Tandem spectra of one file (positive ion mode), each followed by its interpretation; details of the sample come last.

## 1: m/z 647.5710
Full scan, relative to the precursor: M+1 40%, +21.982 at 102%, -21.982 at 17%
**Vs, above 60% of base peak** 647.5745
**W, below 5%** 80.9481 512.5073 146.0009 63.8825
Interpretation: Reads as inorganic or metal-containing ion. (p = 0.65). Observed at 1006 s. CE 32.

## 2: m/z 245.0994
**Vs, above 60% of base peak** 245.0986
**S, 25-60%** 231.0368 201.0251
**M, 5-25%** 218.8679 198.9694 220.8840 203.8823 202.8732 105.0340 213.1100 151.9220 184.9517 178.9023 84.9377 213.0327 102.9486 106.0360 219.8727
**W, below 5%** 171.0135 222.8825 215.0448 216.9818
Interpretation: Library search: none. No formula scored well. The spectrum may be mixed. Observed at 1006 s. CE 32.

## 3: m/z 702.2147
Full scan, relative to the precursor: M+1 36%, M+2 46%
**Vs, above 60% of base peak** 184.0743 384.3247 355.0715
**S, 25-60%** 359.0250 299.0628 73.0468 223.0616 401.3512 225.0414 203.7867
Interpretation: Reads as siloxane background ion. (p = 0.95). Observed at 1007 s. CE 32.

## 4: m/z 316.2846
**Vs, above 60% of base peak** 106.0864 [C4H12NO2+] 88.0758 [C4H10NO+]
**S, 25-60%** 57.0702 [C4H9+]
**M, 5-25%** 70.0653 [C4H8N+] 71.0857 [C5H11+] 298.3115 85.1014 [C6H13+] 102.0918 [C5H12NO+] 79.0742 134.0816 [C5H12NO3+]
**W, below 5%** 256.2654 79.0861
Interpretation: Likely formula C18H37NO3 ([M+H]+, ion C18H38NO3+). (p = 0.70) The spectrum may be mixed. Observed at 1008 s. CE 32.
Structure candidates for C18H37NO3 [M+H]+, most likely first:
N,N-bis(2-hydroxyethyl)tetradecanamide, CCCCCCCCCCCCCC(=O)N(CCO)CCO 0.25
other 0.75

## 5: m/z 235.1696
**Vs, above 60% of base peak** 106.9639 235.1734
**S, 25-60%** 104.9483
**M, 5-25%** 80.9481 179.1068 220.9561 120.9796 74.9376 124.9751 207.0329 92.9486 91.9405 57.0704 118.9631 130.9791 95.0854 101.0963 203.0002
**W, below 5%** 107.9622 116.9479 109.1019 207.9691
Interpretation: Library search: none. No formula scored well. Fragments with one fitting formula: 101.0963 C6H13O+, 95.0854 C7H11+, 57.0704 C4H9+. The spectrum may be mixed. Observed at 1008 s. CE 32.

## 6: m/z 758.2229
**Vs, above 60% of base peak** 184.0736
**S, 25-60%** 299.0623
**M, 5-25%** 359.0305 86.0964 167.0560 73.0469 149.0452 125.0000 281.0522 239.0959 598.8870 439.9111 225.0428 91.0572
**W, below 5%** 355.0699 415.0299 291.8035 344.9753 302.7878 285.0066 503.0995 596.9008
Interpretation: Reads as siloxane background ion. This scan alone may not settle the call. (p = 0.93) The spectrum may be mixed. Observed at 1008 s. CE 32.

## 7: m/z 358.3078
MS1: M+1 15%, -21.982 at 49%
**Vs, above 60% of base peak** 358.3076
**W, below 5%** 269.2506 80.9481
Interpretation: Composition C22H41NNaO+; not identified further. Another ion of the same compound would help confirm this. Observed at 1009 s. CE 32.

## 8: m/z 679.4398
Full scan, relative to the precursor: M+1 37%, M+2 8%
**Vs, above 60% of base peak** 679.4391 [C36H64NaO10+ precursor]
**M, 5-25%** 423.1986 [C20H32NaO8+] 505.3491 [C28H50NaO6+] 491.3340 [C27H48NaO6+] 211.0941 [C9H16NaO4+] 197.0783 [C8H14NaO4+]
**W, below 5%** 227.1264 [C10H20NaO4+] 83.0854 [C6H11+] 213.1112 125.0960 [C8H13O+] 97.1012 [C7H13+] 111.0807 [C7H11O+] 157.0867 [C8H13O3+] 249.1109 [C12H18NaO4+] 55.0545 [C4H7+] 71.0857 [C5H11+] 189.1123 [C9H17O4+] 483.3752 57.0702 [C4H9+] 469.3533 [C27H49O6+] 184.0735 169.8430
Interpretation: Tentative composition C36H64NaO10+. Observed at 1009 s. CE 32.

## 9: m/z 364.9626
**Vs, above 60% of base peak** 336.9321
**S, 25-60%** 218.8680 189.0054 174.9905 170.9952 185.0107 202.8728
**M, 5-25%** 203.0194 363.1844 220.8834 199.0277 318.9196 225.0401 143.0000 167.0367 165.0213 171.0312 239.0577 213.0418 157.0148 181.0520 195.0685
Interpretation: Reads as inorganic or metal-containing ion. This scan alone may not settle the call. (p = 0.78) The spectrum may be mixed. Observed at 1009 s. CE 32.

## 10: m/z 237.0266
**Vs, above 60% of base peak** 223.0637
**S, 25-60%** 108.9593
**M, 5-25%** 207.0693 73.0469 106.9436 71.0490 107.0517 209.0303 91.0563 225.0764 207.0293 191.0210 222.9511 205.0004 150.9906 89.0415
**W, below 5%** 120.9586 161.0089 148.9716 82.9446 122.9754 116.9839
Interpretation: Reads as siloxane background ion. (p = 0.95) The spectrum may be mixed. Observed at 1010 s. CE 32.

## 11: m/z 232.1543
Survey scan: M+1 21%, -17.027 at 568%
**Vs, above 60% of base peak** 143.0705 [C7H11O3+ (C4H11NO lost)]
**S, 25-60%** 232.1554 [C11H22NO4+ precursor]
**M, 5-25%** 174.1289 217.0847 100.1126 [C6H14N+] 99.0445 [C5H7O2+] 118.1224 [C6H16NO+] 85.0290 [C4H5O2+] 106.9586
**W, below 5%** 124.9703 219.0307
Interpretation: Tentative composition C11H22NO4+. (p = 0.68). Observed at 1010 s. CE 32.

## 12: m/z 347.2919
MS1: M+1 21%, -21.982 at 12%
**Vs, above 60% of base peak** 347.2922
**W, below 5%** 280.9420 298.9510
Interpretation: Composition C21H40NaO2+; not identified further. Another ion of the same compound would help confirm this. Observed at 1010 s. CE 32.

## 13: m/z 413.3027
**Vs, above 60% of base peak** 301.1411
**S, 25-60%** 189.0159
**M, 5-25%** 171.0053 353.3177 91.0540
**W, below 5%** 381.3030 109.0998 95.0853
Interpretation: Tentative composition C25H42NaO3+. Another ion of the same compound would help confirm this. The spectrum may be mixed. Observed at 1011 s. CE 32.

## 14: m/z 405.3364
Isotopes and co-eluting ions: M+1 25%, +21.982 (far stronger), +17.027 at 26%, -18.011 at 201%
**Vs, above 60% of base peak** 369.3124 387.3250 [C26H43O2+ (H2O lost)]
**S, 25-60%** 95.0853 [C7H11+] 81.0699 [C6H9+] 351.3073 163.1486 [C12H19+] 109.1004 [C8H13+]
**M, 5-25%** 147.1141
Interpretation: Tentative composition C26H45O3+. (p = 0.61). Observed at 1011 s. CE 32.
Structure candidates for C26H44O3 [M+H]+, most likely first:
CC(CCCC(C)(C)O)C1CCC2C(=CC=C3CC(O)CC(O)C3)CCCC21C 0.05
2-Nor-1,3-seco-1alpha,25-dihydroxyvitamin D3, C=C(CO)C(=CC=C1CCCC2(C)C1CCC2C(C)CCCC(C)(C)O)CCO 0.05
CC(O)CCCC(C)C1CCC2C(=CC=C3CC(O)C(C)C(O)C3)CCCC21C 0.04
other 0.86

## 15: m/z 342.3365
**Vs, above 60% of base peak** 283.2639 [C18H35O2+ (C3H9N lost)]
**M, 5-25%** 57.0703 [C4H9+] 71.0855 [C5H11+] 85.1014 [C6H13+] 95.0857 [C7H11+] 109.1013 [C8H13+] 123.1172 [C9H15+] 81.0698 [C6H9+] 294.9582 161.1337 119.0865 [C9H11+] 107.0850 [C8H11+] 311.2357 83.0861 [C6H11+] 96.0894 293.2227 67.0542 [C5H7+] 110.1047 231.0034
**W, below 5%** 131.0866 133.1028 173.1333
Interpretation: [M]+ of C21H44NO2; a weak lead is hexadecanoylcholine, CCCCCCCCCCCCCCCC(=O)OCC[N+](C)(C)C or something close to it. (p = 0.51) The spectrum may be mixed. Observed at 1012 s. CE 32.
Structure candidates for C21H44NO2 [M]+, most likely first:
hexadecanoylcholine, CCCCCCCCCCCCCCCC(=O)OCC[N+](C)(C)C 0.50
other 0.50

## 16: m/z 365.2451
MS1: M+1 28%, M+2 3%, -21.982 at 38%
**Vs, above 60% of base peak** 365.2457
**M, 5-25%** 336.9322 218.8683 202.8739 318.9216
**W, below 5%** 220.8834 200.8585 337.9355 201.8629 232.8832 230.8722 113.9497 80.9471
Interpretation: Composition C23H34NaO2+; not identified further. Another ion of the same compound would help confirm this. Observed at 1012 s. CE 32.

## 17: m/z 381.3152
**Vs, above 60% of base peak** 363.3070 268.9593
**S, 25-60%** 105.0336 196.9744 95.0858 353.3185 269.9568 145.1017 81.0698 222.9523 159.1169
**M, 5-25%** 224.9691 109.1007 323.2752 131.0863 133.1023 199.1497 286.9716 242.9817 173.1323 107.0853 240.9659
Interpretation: Tentative composition C27H41O+. Possibly formed in the source. The spectrum may be mixed. Observed at 1012 s. CE 32.

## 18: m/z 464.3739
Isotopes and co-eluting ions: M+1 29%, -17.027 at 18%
**Vs, above 60% of base peak** 74.0965 [C4H12N+]
**M, 5-25%** 264.2684 [C18H34N+]
**W, below 5%** 374.6839 149.0264
Interpretation: Tentative composition C28H50NO4+. (p = 0.71). Observed at 1012 s. CE 32.

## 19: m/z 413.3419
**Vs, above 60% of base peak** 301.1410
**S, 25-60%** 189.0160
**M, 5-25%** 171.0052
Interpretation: Tentative composition C28H45O2+. Another ion of the same compound would help confirm this. The spectrum may be mixed. Observed at 1013 s. CE 32.

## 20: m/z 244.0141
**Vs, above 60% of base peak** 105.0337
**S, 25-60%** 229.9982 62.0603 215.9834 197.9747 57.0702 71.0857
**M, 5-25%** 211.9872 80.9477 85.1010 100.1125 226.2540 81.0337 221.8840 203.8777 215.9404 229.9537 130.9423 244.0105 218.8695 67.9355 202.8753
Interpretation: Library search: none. No formula scored well. Precursor loses C2H4 to 215.9834. Fragments with one fitting formula: 81.0337 C5H5O+, 62.0603 C2H8NO+. The spectrum may be mixed. Observed at 1013 s. CE 32.

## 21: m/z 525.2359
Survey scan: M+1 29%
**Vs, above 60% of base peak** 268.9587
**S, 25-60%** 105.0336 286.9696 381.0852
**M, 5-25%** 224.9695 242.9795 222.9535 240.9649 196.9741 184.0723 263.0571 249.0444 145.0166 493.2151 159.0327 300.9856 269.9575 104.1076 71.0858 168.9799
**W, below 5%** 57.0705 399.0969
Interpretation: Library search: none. No formula scored well. Fragments with one fitting formula: 104.1076 C5H14NO+, 71.0858 C5H11+. Observed at 1013 s. CE 32.

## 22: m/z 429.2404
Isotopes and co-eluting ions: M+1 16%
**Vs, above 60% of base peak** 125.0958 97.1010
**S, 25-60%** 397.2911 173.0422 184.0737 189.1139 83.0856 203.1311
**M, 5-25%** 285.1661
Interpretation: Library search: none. No formula scored well. Fragments with one fitting formula: 97.1010 C7H13+, 83.0856 C6H11+. Observed at 1014 s. CE 32.

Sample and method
MS platform: Thermo Q Exactive HF-X Orbitrap
Run type: pooled QC
Sample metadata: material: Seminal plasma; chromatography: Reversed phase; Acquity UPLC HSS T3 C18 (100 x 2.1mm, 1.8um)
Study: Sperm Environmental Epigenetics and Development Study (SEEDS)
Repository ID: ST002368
